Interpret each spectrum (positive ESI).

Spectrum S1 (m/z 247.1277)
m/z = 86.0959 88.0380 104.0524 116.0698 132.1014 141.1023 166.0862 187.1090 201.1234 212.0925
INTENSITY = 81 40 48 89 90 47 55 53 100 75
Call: Ion C10H19N2O5+, likely [M+H]+ of C10H18N2O5; structure open. This scan alone may not settle the call. Observed at 33 s.
Peaks:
- 86.0959 C5H12N+
- 88.0380 C3H6NO2+
- 116.0698 C5H10NO2+
- 132.1014 C6H14NO2+
- 141.1023 C7H13N2O+
- 166.0862 C9H12NO2+
- 201.1234 C9H17N2O3+
- 212.0925 C10H14NO4+
Candidates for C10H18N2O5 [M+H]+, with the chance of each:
- beta-Aspartylleucine, CC(C)CC(NC(=O)CC(N)C(=O)O)C(=O)O (0.06)
- beta-Asp-Ile, CCC(C)C(NC(=O)CC(N)C(=O)O)C(=O)O (0.05)
- something else (0.89)

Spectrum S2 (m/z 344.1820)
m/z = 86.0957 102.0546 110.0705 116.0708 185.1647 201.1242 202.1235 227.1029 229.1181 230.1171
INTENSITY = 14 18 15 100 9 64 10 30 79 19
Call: Tentatively Val-Glu-Pro, CC(C)C(N)C(=O)NC(CCC(=O)O)C(=O)N1CCCC1C(=O)O or a related isomer (C15H25N3O6, [M+H]+). Class: Carboxylic acids and derivatives. Observed at 34 s.
Peaks:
- 86.0957 C5H12N+
- 102.0546 C4H8NO2+
- 110.0705 C5H8N3+
- 116.0708 C5H10NO2+
- 185.1647 C10H21N2O+
- 201.1242 C9H17N2O3+
- 202.1235 C13H16NO+
- 227.1029 C10H15N2O4+
- 229.1181 C10H17N2O4+
- 230.1171 C14H16NO2+
Candidates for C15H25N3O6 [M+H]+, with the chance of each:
- Val-Glu-Pro, CC(C)C(N)C(=O)NC(CCC(=O)O)C(=O)N1CCCC1C(=O)O (0.62)
- Glu-Val-Pro, CC(C)C(NC(=O)C(N)CCC(=O)O)C(=O)N1CCCC1C(=O)O (0.07)
- something else (0.31)

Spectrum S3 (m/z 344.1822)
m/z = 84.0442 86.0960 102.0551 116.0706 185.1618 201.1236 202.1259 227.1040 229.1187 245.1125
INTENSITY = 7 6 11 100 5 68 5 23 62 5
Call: Tentatively Val-Glu-Pro, CC(C)C(N)C(=O)NC(CCC(=O)O)C(=O)N1CCCC1C(=O)O or a related isomer (C15H25N3O6, [M+H]+). Class: Carboxylic acids and derivatives. Observed at 33 s.
Peaks:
- 84.0442 C4H6NO+
- 86.0960 C5H12N+
- 102.0551 C4H8NO2+
- 116.0706 C5H10NO2+
- 201.1236 C9H17N2O3+
- 227.1040 C13H13N3O+•
- 229.1187 C10H17N2O4+
- 245.1125 C10H17N2O5+
Candidates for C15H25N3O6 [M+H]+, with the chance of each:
- Val-Glu-Pro, CC(C)C(N)C(=O)NC(CCC(=O)O)C(=O)N1CCCC1C(=O)O (0.65)
- Glu-Val-Pro, CC(C)C(NC(=O)C(N)CCC(=O)O)C(=O)N1CCCC1C(=O)O (0.07)
- something else (0.28)

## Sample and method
Study organism: Homo sapiens
Mass spectrometer: maXis
Material: culture supernatant
Method: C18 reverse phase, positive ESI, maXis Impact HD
Setting: aerobic
Extract: SPE, 100% methanol elution
Medium: tryptic soy broth
Strain: Paenibacillus barengoltzii CC33 002B
Study: HMP cultures full set
Keywords: bacteria, cultures, gut
Accession: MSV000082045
